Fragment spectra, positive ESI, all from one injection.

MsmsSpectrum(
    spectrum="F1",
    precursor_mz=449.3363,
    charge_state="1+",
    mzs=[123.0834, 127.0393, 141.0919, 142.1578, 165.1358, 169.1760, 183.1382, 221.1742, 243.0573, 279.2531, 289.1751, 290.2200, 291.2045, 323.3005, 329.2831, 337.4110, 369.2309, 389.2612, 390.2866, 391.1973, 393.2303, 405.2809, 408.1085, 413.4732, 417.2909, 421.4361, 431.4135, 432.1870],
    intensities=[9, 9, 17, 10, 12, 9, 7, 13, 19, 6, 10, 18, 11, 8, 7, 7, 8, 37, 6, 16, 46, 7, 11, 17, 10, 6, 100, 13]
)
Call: Best ion formula, uncertain: C26H45N2O4+. This scan alone may not settle the call. Much of the strong signal is not assigned to this ion. Elutes at 11.3 min.

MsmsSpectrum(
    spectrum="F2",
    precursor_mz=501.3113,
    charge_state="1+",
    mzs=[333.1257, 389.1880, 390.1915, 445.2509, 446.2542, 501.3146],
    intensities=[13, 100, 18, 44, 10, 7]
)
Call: Likely formula C30H45O4P ([M+H]+, ion C30H46O4P+). Estimated probability 0.77. Elutes at 11.4 min.
Possible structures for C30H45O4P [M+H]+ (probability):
0.22 CC1c2cc(C(C)(C)C)cc(C(C)(C)C)c2OP(=O)(O)Oc2c1cc(C(C)(C)C)cc2C(C)(C)C
0.06 Cc1c(C(C)(C)C)cc(C(C)(C)C)c2c1-c1c(C)c(C(C)(C)C)cc(C(C)(C)C)c1OP(=O)(O)O2
0.04 CC(C)(C)c1cc2c(c(C(C)(C)C)c1)OP(=O)(O)Oc1c(cc(C(C)(C)C)cc1C(C)(C)C)CC2
0.68 something else
Peaks:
333.1257 C18H22O4P+
389.1880 C22H30O4P+
445.2509 C26H38O4P+ (loss of C4H8)
501.3146 precursor

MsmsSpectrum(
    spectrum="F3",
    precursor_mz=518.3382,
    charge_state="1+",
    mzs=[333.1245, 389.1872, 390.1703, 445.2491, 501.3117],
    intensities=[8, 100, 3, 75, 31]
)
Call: Best ion formula, uncertain: C30H49NO4P+. Another ion of the same compound would help confirm this. Estimated probability 0.73. Elutes at 11.4 min.
Peaks:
333.1245 C18H22O4P+
389.1872 C22H30O4P+
445.2491 C26H38O4P+ (loss of C4H11N)
501.3117 C30H46O4P+ (loss of NH3)

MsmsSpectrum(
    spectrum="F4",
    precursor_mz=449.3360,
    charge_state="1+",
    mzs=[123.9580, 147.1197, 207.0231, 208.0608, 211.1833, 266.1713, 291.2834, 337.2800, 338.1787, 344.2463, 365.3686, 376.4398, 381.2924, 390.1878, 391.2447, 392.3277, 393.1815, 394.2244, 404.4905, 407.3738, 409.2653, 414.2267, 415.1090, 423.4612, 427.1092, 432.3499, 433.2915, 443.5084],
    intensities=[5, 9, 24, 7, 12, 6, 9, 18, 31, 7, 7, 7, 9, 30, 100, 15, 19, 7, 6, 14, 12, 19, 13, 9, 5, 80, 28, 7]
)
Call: Best ion formula, uncertain: C26H45N2O4+. This scan alone may not settle the call. Elutes at 11.7 min.

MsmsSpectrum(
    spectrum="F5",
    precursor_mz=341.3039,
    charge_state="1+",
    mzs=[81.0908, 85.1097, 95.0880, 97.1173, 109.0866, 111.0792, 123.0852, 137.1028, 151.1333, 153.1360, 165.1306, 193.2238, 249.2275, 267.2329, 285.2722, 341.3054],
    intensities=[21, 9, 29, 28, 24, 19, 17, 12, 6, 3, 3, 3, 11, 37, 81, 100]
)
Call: The ion is C21H41O3+. This scan alone may not settle the call. Much of the strong signal is not assigned to this ion. Elutes at 11.8 min.

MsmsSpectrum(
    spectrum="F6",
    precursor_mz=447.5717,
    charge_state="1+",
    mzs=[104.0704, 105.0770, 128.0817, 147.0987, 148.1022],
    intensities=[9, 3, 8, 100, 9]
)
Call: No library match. No confident formula. Small ions: 128.0817 C5H10N3O+, 104.0704 C4H10NO2+. Elutes at 11.8 min.

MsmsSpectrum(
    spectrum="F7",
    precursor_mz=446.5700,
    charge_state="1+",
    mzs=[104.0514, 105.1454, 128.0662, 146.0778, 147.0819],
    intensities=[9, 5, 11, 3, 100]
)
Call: Likely siloxane background ion. This scan alone may not settle the call. Estimated probability 0.86. Elutes at 11.8 min.

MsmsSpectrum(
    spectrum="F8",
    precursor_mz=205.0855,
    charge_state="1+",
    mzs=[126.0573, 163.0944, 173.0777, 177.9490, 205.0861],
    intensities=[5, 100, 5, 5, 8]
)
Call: Best ion formula, uncertain: C12H13O3+. Much of the strong signal is not assigned to this ion. Elutes at 11.8 min.

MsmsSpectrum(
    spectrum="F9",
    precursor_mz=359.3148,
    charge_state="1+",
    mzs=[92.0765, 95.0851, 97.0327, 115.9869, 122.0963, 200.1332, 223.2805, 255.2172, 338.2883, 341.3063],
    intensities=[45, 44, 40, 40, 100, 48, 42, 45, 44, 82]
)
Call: Best ion formula, uncertain: C21H43O4+. Elutes at 11.9 min.

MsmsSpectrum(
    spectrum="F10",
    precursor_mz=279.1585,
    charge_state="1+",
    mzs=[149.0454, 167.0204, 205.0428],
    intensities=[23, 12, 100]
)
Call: The ion is C16H23O4+. This scan alone may not settle the call. Much of the strong signal is not assigned to this ion. Elutes at 11.9 min.

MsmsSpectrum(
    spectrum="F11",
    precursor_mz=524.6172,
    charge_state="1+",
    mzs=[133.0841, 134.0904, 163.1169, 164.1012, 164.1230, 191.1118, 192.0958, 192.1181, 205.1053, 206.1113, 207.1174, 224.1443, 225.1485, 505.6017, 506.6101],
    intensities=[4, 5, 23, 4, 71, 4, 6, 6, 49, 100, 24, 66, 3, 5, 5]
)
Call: Likely inorganic or metal-containing ion. This scan alone may not settle the call. Estimated probability 0.77. Elutes at 11.9 min.

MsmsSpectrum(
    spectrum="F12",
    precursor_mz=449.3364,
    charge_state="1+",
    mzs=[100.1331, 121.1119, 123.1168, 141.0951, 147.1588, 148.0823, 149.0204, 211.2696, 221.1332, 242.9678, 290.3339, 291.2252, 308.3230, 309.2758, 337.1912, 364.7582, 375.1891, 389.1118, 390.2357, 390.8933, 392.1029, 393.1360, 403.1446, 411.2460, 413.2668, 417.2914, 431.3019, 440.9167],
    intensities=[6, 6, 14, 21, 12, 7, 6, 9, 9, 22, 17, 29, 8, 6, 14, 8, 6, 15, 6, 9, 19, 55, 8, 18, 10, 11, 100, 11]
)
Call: Best ion formula, uncertain: C26H45N2O4+. Elutes at 12.0 min.

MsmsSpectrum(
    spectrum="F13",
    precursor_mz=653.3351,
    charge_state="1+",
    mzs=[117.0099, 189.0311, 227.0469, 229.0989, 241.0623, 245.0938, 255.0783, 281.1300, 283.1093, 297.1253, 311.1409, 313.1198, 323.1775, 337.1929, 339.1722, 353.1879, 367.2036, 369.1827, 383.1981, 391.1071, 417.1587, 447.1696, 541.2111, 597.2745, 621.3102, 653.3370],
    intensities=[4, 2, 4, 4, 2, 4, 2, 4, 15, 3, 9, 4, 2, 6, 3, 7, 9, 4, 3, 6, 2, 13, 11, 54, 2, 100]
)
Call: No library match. Formula candidates: C34H55O8P2+, score 0.23. Losses from the precursor: C4H8 to 597.2745. Elutes at 12.1 min.

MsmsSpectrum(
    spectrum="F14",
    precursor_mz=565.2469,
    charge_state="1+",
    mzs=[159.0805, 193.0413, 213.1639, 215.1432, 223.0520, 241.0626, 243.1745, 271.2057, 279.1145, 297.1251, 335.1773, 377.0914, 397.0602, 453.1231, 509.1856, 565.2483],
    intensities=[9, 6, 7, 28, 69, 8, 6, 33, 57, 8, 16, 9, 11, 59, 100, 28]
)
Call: Best ion formula, uncertain: C29H43O7P2+. Estimated probability 0.58. Elutes at 12.1 min.
Peaks:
159.0805 C11H11O+
213.1639 C16H21+
215.1432 C15H19O+
223.0520 C11H12O3P+
241.0626 C11H14O4P+
243.1745 C17H23O+
271.2057 C19H27O+
279.1145 C15H20O3P+
297.1251 C15H22O4P+
335.1773 C19H28O3P+
377.0914 C15H23O7P2+
397.0602 C17H19O7P2+
453.1231 C21H27O7P2+
509.1856 C25H35O7P2+ (loss of C4H8)
565.2483 precursor

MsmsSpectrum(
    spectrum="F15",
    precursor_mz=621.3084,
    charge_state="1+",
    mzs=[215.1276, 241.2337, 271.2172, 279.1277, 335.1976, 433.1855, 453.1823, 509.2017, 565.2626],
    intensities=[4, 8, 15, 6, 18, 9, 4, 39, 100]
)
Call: The ion is C33H51O7P2+. This scan alone may not settle the call. Elutes at 12.3 min.

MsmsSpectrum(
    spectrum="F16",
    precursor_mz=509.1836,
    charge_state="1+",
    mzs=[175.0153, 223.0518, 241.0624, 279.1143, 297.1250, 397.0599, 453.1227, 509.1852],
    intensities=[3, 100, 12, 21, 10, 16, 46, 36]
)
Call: Likely metal adduct ion. Estimated probability 0.66. Elutes at 12.3 min.

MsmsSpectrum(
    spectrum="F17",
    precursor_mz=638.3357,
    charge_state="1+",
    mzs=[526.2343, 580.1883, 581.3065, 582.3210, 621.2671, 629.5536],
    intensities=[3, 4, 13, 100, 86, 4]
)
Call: Best ion formula, uncertain: C33H54NO7P2+. Another ion of the same compound would help confirm this. Estimated probability 0.89. Elutes at 12.4 min.
Peaks:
582.3210 C31H52O6P2+•

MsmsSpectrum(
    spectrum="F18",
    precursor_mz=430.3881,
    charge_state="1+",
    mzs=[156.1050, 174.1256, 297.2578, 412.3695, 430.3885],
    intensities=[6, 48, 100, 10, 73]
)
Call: The ion is C25H52NO4+. This scan alone may not settle the call. Elutes at 12.5 min.

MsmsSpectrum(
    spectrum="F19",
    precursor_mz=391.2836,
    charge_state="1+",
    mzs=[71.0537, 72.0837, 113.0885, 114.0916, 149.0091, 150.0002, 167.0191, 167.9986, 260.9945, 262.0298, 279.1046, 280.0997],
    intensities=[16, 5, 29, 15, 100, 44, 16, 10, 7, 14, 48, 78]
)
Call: The ion is C24H39O4+. This scan alone may not settle the call. Much of the strong signal is not assigned to this ion. Elutes at 12.5 min.

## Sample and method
Organism: Homo sapiens
Instrument: LTQ Velos ETD
Method: LC-MS/MS lipidomics, positive mode
Clinical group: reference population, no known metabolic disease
Material: cerebrospinal fluid
Data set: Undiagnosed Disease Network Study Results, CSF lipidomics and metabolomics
